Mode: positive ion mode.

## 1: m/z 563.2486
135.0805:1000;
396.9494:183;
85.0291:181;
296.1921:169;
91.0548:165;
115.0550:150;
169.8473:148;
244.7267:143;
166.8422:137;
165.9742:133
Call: Low-mass fragments fit 135.0805 C9H11O+, 91.0548 C7H7+, 85.0291 C4H5O2+. Commonly read as 91.0548 (benzyl or tropylium), though other structures fit. Collision energy 27.5.

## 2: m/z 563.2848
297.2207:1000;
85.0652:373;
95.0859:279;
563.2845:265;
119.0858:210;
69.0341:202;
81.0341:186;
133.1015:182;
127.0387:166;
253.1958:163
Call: Fragments: 133.1015 C10H13+, 119.0858 C9H11+, 95.0859 C7H11+, 85.0652 C5H9O+, 81.0341 C5H5O+, 69.0341 C4H5O+. The ion is C30H43O10+. Collision energy 27.5.

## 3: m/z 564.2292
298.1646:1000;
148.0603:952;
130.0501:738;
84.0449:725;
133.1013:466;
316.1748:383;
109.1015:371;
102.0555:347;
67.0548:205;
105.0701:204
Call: Candidate ion formulas, none certain: C24H38NO14+ (85% of fragment height). Assuming C24H38NO14+: peaks explained: 298.1646 C15H24NO5+, 133.1013 C10H13+, 109.1015 C8H13+, 67.0548 C5H7+. Collision energy 27.5.

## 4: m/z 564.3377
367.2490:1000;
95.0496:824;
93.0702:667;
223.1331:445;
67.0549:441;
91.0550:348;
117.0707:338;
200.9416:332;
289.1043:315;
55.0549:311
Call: Fragment formulas: 367.2490 C21H35O5+, 95.0496 C6H7O+. Tentative composition C27H50NO11+. Collision energy 27.5.

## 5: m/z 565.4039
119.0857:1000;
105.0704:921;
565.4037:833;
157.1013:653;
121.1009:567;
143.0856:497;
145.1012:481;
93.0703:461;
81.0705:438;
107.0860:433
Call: Fragments: 157.1013 C12H13+, 145.1012 C11H13+, 143.0856 C11H11+, 121.1009 C9H13+, 119.0857 C9H11+, 105.0704 C8H9+. [M+H]+ of C40H52O2; a weak lead is CC(C#CC1=C(C)CC(O)CC1(C)C)=CC=CC(C)=CC=CC=C(C)C=CC=C(C)C#CC1C(C)=CC(O)CC1(C)C or something close to it. Class: Prenol lipids. Collision energy 27.5.
Possible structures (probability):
  violaxanthin, CC(C=CC=C(C)C=CC12OC1(C)CC(O)CC2(C)C)=CC=CC=C(C)C=CC=C(C)C=CC12OC1(C)CC(O)CC2(C)C as [M+H-2H2O]+: 0.05
  CC(C#CC1=C(C)CC(O)CC1(C)C)=CC=CC(C)=CC=CC=C(C)C=CC=C(C)C#CC1C(C)=CC(O)CC1(C)C as [M+H]+: 0.05
  something else: 0.90

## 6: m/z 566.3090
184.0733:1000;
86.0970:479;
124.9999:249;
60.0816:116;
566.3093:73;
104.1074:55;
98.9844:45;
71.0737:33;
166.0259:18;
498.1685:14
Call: Low-mass fragments fit 104.1074 C5H14NO+, 86.0970 C5H12N+. Candidate ion formulas, none certain: C31H45NNaO7+ (73% of fragment height). Collision energy 27.5.

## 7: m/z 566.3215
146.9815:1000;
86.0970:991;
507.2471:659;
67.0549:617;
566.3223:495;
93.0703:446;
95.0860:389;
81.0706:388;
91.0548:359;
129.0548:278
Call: Assigned ions: 146.9815 C2H5NaO4P+, 93.0703 C7H9+, 86.0970 C5H12N+, 67.0549 C5H7+. A weak lead: LPC 20:4, C28H50NO7P, [M+Na]+. Collision energy 27.5.

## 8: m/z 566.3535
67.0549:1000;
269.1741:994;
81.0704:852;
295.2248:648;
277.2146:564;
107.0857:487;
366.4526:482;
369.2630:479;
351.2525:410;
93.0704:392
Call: Main product ions: 107.0857 C8H11+, 93.0704 C7H9+, 81.0704 C6H9+, 67.0549 C5H7+. Tentative composition C27H52NO11+. Collision energy 27.5.

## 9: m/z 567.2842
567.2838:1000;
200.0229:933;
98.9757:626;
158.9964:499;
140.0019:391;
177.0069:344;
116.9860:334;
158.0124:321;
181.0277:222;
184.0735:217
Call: No annotation. Collision energy 27.5.

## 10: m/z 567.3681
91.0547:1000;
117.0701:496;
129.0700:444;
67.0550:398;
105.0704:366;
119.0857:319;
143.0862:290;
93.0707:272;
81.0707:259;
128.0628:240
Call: Peaks explained: 117.0701 C9H9+, 91.0547 C7H7+. Tentative composition C35H51O6+. Collision energy 27.5.
Possible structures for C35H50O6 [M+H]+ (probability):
  CCC=CCC=CCC=CCCCCCC(=O)OCC=C(COC(C)=O)C(CC=C(C)C#CC=C(C)C)OC(C)=O: 0.14
  CCC=CCC=CCC=CCCCCCC(=O)OCCC(=COC(C)=O)C(CC=C(C)C#CC=C(C)C)OC(C)=O: 0.07
  something else: 0.79

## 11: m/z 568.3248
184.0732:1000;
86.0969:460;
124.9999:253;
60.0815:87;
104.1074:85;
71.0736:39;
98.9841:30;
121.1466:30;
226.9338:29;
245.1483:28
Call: A weak lead: PC 18:1;O2, C26H50NO10P, [M+H]+. Collision energy 27.5.

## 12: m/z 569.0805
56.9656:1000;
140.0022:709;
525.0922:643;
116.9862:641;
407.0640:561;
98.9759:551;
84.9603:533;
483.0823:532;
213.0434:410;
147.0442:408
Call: Neutral losses: CO2 to 525.0922, C3H2O3 to 483.0823. Collision energy 27.5.

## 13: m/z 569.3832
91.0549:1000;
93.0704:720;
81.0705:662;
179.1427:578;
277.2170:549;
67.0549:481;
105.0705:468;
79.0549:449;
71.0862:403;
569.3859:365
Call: Peaks explained: 277.2170 C18H29O2+, 179.1427 C12H19O+, 93.0704 C7H9+, 91.0549 C7H7+, 81.0705 C6H9+, 67.0549 C5H7+. Tentative composition C35H53O6+. Collision energy 27.5.

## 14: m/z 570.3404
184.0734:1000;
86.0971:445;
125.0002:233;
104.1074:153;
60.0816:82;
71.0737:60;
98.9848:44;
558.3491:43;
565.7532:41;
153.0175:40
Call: Low-mass fragments fit 104.1074 C5H14NO+, 86.0971 C5H12N+. Commonly read as 104.1074 (choline), though other structures fit. Candidate ion formulas, none certain: C31H49NNaO7+ (61% of fragment height). Collision energy 27.5.

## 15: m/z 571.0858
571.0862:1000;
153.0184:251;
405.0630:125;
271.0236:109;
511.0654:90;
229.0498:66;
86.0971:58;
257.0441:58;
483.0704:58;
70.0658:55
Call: Neutral losses: C2H4O2 to 511.0654. Low-mass fragments fit 86.0971 C5H12N+. Commonly read as 86.0971 (leucine or isoleucine immonium), though other structures fit. Collision energy 27.5.

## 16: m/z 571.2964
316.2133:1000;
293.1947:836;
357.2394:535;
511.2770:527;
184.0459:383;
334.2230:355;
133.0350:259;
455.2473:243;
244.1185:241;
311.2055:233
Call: Neutral losses: C2H4O2 to 511.2770. Collision energy 27.5.

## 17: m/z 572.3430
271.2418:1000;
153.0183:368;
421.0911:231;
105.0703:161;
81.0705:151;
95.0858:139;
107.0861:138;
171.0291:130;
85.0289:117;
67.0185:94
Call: Fragments: 271.2418 C20H31+, 153.0183 C7H5O4+, 105.0703 C8H9+. Tentative composition C29H50NO10+. Collision energy 27.5.

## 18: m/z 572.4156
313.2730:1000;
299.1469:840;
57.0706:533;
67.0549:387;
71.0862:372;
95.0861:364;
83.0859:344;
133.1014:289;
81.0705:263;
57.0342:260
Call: Fragment formulas: 71.0862 C5H11+, 67.0549 C5H7+, 57.0706 C4H9+. Ion C31H58NO8+, likely [M+NH4]+ of C31H54O8; structure open. Collision energy 27.5.

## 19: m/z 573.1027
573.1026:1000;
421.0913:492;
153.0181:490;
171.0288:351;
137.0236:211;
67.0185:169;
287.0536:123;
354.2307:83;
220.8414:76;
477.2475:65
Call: The ion is C30H21O12+. Collision energy 27.5.

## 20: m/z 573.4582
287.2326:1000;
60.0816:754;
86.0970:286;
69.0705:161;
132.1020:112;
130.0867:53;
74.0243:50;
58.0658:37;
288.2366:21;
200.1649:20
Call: Possibly a dimer of the ion at 287.2326. Low-mass fragments fit 132.1020 C6H14NO2+, 130.0867 C6H12NO2+, 86.0970 C5H12N+, 69.0705 C5H9+. Commonly read as 86.0970 (leucine or isoleucine immonium), though other structures fit. Collision energy 27.5.

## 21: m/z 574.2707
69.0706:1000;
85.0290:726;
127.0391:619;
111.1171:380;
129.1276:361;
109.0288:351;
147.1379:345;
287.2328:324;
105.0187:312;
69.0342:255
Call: Main product ions: 127.0391 C6H7O3+, 85.0290 C4H5O2+, 69.0706 C5H9+. Ion C23H44NO15+, likely [M+NH4]+ of C23H40O15; structure open. Collision energy 27.5.

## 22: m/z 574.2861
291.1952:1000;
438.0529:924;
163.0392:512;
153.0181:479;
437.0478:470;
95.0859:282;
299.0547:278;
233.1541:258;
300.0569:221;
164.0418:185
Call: Main product ions: 291.1952 C18H27O3+, 163.0392 C9H7O3+, 153.0181 C7H5O4+, 95.0859 C7H11+. Tentative composition C27H44NO12+. Collision energy 27.5.

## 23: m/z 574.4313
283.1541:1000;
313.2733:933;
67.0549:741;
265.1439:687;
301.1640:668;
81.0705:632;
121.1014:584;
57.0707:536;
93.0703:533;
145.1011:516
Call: Tentative composition C31H60NO8+. This spectrum alone may not be enough to confirm it. Collision energy 27.5.

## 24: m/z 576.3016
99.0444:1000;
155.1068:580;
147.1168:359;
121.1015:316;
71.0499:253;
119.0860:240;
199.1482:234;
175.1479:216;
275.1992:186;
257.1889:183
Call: Fragment formulas: 155.1068 C9H15O2+, 99.0444 C5H7O2+. Tentative composition C27H46NO12+. Collision energy 27.5.

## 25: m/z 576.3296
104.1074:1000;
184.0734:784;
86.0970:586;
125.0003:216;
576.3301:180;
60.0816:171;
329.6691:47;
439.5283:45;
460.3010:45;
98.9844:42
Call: Peaks explained: 184.0734 C5H15NO4P+, 104.1074 C5H14NO+. Ion C28H51NO9P+, likely [M+H]+ of C28H50NO9P; structure open. Collision energy 27.5.

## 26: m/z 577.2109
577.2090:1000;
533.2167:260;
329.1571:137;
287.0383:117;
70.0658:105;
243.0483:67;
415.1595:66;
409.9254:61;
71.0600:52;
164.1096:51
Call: Neutral losses: C6H10O5 to 415.1595. Low-mass fragments fit 71.0600 C3H7N2+, 70.0658 C4H8N+. Commonly read as 70.0658 (proline immonium), though other structures fit. Collision energy 27.5.

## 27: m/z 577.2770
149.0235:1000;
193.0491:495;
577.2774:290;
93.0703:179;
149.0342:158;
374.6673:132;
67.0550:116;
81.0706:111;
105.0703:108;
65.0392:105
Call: Low-mass fragments fit 105.0703 C8H9+, 93.0703 C7H9+, 81.0706 C6H9+, 65.0392 C5H5+. Collision energy 27.5.

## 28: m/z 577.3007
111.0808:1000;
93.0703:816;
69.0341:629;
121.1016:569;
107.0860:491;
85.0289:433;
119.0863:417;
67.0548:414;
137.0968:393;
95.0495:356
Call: Low-mass fragments fit 137.0968 C9H13O+, 121.1016 C9H13+, 111.0808 C7H11O+, 107.0860 C8H11+, 93.0703 C7H9+, 85.0289 C4H5O2+, 69.0341 C4H5O+, 67.0548 C5H7+. Collision energy 27.5.

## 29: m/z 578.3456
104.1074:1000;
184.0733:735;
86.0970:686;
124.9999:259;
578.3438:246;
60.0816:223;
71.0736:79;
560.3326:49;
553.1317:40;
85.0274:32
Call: Fragment formulas: 184.0733 C5H15NO4P+, 104.1074 C5H14NO+, 86.0970 C5H12N+. Probably PC 20:2;O, C28H52NO9P, as [M+H]+. Collision energy 27.5.

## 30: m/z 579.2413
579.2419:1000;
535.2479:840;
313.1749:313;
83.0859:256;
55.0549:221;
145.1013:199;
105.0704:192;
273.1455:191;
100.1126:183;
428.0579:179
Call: Assigned ions: 145.1013 C11H13+, 100.1126 C6H14N+, 83.0859 C6H11+, 55.0549 C4H7+. Tentative composition C27H31F3N8NaO2+. Collision energy 27.5.

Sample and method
Species named by the depositors: Physcomitrium patens
MS platform: Q Exactive
Study: Reference metabolome of Physcomitrium patens, several tissues, redundant spectra removed
